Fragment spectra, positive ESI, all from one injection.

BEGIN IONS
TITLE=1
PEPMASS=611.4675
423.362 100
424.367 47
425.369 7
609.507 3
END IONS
C39H63O5+; most likely C39H62O5 as [M+H]+. No structure assigned. Estimated probability 0.72. RT 6.2 min.

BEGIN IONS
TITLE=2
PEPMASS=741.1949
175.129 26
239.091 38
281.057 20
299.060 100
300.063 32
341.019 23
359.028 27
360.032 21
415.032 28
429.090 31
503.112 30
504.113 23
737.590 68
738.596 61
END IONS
Reads as siloxane background ion. This scan alone may not settle the call. Estimated probability 0.93. RT 6.4 min.

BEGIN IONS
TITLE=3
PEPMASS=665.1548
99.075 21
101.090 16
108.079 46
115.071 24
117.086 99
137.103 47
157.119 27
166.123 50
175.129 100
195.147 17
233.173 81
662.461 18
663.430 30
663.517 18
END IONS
Formula: undetermined. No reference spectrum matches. RT 6.2 min.

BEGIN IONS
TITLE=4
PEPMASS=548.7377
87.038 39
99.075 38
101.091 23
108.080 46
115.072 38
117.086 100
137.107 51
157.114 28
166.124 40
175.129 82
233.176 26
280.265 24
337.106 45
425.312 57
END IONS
Formula: undetermined. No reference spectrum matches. RT 6.5 min.

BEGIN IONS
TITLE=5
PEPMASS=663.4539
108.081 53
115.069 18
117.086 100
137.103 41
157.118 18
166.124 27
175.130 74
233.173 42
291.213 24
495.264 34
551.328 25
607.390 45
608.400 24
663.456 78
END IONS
Losses from the precursor: C4H8 to 607.390. Ion formula C42H64O4P+; adduct and structure open. This scan alone may not settle the call. Some main peaks are unassigned, so the spectrum may be mixed. RT 6.3 min.

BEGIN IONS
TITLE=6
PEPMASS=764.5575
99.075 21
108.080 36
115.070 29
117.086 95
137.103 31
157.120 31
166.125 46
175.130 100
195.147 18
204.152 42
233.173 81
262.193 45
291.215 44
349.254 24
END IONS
Ion formula probably C42H79NNaO9+. Another ion of the same compound would help confirm this. Some main peaks are unassigned, so the spectrum may be mixed. RT 6.2 min.

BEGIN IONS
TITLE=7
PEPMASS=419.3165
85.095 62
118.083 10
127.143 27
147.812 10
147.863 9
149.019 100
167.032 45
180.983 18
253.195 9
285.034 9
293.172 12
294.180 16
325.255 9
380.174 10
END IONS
Ion formula probably C26H43O4+. Some main peaks are unassigned, so the spectrum may be mixed. RT 6.1 min.

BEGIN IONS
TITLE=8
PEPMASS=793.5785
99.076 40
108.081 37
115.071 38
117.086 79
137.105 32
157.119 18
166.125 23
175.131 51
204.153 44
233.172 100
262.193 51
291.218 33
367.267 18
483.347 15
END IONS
Ion formula probably C44H83NaO8P+. Another ion of the same compound would help confirm this. Some main peaks are unassigned, so the spectrum may be mixed. RT 6.3 min.

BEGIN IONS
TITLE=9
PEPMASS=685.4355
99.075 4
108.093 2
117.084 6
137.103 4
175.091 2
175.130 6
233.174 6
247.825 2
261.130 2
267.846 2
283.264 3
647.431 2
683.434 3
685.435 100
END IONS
Ion formula C42H63NaO4P+; adduct and structure open. Another ion of the same compound would help confirm this. RT 6.4 min.

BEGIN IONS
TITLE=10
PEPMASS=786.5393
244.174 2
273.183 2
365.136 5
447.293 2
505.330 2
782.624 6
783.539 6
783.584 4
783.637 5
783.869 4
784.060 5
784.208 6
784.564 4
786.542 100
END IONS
Ion formula probably C46H77NO7P+. Another ion of the same compound would help confirm this. RT 6.2 min.

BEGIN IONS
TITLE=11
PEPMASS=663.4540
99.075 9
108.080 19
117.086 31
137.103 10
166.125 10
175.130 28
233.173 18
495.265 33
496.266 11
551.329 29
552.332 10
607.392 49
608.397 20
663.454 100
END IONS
Losses from the precursor: C4H8 to 607.392. [M+H]+ of C42H63O4P; best candidate, uncertain: Tris(2,4-di-tert-butylphenyl)phosphate, CC(C)(C)c1ccc(OP(=O)(Oc2ccc(C(C)(C)C)cc2C(C)(C)C)Oc2ccc(C(C)(C)C)cc2C(C)(C)C)c(C(C)(C)C)c1. Likely class: Organic phosphoric acids and derivatives. Estimated probability 0.52. RT 6.3 min.
Structure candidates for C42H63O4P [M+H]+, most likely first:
  Tris(2,4-di-tert-butylphenyl)phosphate, CC(C)(C)c1ccc(OP(=O)(Oc2ccc(C(C)(C)C)cc2C(C)(C)C)Oc2ccc(C(C)(C)C)cc2C(C)(C)C)c(C(C)(C)C)c1 0.52
  tris(2,6-ditert-butylphenyl) phosphate, CC(C)(C)c1cccc(C(C)(C)C)c1OP(=O)(Oc1c(C(C)(C)C)cccc1C(C)(C)C)Oc1c(C(C)(C)C)cccc1C(C)(C)C 0.05
  other 0.43

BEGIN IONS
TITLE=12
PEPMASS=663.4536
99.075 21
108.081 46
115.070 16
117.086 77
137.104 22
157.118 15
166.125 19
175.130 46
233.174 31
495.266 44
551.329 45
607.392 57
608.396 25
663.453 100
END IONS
Losses from the precursor: C4H8 to 607.392. Ion formula C42H64O4P+; adduct and structure open. This scan alone may not settle the call. RT 6.3 min.

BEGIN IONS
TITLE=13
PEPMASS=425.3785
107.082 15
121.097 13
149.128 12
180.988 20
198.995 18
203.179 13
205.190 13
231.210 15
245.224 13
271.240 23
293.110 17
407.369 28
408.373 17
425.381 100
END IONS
Losses from the precursor: H2O to 407.369. Ion formula probably C30H49O+. RT 6.5 min.

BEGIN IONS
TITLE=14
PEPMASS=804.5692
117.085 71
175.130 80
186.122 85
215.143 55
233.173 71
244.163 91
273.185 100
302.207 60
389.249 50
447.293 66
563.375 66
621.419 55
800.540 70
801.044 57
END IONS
Ion formula probably C45H79N3O7P+. Another ion of the same compound would help confirm this. Estimated probability 0.53. RT 6.4 min.

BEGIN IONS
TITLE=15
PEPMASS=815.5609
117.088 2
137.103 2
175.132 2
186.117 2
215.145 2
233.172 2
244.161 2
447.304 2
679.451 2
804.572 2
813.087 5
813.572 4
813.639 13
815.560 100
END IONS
Ion formula probably C46H81NaO8P+. Another ion of the same compound would help confirm this. RT 6.4 min.

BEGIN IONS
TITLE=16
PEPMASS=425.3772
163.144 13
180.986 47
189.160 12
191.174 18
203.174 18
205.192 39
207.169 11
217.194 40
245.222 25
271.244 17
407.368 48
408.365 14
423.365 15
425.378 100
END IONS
Losses from the precursor: H2O to 407.368. Ion formula C30H49O+; adduct and structure open. RT 6.5 min.

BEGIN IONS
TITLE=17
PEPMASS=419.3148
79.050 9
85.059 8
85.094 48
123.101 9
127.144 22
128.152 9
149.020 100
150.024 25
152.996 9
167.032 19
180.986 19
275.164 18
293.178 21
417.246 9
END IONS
Ion formula probably C26H43O4+. Some main peaks are unassigned, so the spectrum may be mixed. RT 6.1 min.

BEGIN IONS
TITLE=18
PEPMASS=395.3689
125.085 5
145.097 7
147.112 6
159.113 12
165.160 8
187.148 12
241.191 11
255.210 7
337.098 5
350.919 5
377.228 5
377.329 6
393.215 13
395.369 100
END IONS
Ion formula probably C29H47+. This scan alone may not settle the call. RT 6.5 min.

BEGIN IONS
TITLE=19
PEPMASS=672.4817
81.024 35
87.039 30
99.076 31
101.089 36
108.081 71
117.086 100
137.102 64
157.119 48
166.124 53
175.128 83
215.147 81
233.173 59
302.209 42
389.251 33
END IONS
By mass alone: 108.081 C7H10N+. Formula: undetermined. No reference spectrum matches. RT 6.2 min.

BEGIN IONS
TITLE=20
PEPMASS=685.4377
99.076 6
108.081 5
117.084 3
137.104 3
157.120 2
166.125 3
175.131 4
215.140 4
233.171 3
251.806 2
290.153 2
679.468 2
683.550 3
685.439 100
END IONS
Ion formula C42H63NaO4P+; adduct and structure open. Another ion of the same compound would help confirm this. RT 6.4 min.

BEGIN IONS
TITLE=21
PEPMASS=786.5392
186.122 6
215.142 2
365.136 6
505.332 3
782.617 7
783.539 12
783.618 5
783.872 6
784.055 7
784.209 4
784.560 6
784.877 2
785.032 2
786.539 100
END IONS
Ion formula probably C46H77NO7P+. Another ion of the same compound would help confirm this. RT 6.2 min.

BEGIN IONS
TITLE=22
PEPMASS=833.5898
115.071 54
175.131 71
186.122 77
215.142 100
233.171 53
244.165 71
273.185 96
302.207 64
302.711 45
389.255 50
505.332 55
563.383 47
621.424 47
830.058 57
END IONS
Tentatively the lipid PC 40:7 (C48H82NO8P, [M+H]+). What was isolated is the M+1 isotope of that ion. Estimated probability 0.61. RT 6.5 min.

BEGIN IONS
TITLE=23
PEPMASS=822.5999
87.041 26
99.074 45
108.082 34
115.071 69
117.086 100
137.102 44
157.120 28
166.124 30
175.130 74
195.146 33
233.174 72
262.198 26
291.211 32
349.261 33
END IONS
By mass alone: 166.124 C10H16NO+. Formula: undetermined. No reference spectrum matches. RT 6.5 min.

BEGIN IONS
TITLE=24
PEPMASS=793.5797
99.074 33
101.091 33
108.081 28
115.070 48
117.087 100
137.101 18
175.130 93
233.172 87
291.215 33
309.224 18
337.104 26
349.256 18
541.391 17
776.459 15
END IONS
Ion formula probably C44H83NaO8P+. Another ion of the same compound would help confirm this. Some main peaks are unassigned, so the spectrum may be mixed. RT 6.3 min.

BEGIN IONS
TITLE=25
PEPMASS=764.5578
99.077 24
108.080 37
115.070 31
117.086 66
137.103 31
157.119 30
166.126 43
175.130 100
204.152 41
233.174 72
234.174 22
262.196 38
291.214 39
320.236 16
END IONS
Ion formula probably C42H79NNaO9+. Another ion of the same compound would help confirm this. RT 6.2 min.

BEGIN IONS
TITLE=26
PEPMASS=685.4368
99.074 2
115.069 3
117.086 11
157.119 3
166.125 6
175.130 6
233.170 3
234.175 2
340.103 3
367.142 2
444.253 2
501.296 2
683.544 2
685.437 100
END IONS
Ion formula C42H63NaO4P+; adduct and structure open. Another ion of the same compound would help confirm this. RT 6.4 min.

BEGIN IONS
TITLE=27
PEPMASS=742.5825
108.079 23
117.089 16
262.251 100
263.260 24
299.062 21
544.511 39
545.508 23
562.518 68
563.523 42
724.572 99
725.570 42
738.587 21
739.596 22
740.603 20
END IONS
Losses from the precursor: H2O to 724.572, C6H12O6 to 562.518. C42H80NO9+; most likely C42H79NO9 as [M+H]+. No structure assigned. Likely class: Sphingolipids. Estimated probability 0.92. RT 6.5 min.

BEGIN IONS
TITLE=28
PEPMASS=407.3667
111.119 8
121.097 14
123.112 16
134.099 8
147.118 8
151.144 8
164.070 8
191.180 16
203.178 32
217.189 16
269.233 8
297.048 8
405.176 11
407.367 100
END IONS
Ion formula C30H47+; adduct and structure open. This scan alone may not settle the call. RT 6.4 min.

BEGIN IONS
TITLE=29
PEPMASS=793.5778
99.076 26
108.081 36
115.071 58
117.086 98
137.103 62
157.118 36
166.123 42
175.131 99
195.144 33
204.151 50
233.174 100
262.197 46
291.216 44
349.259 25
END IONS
Ion formula probably C44H83NaO8P+. Another ion of the same compound would help confirm this. Some main peaks are unassigned, so the spectrum may be mixed. RT 6.3 min.

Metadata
Sample origin: Homo sapiens
Acquired on: maXis
Clinical group: healthy
Material: skin
Data set: DrugMetabolism
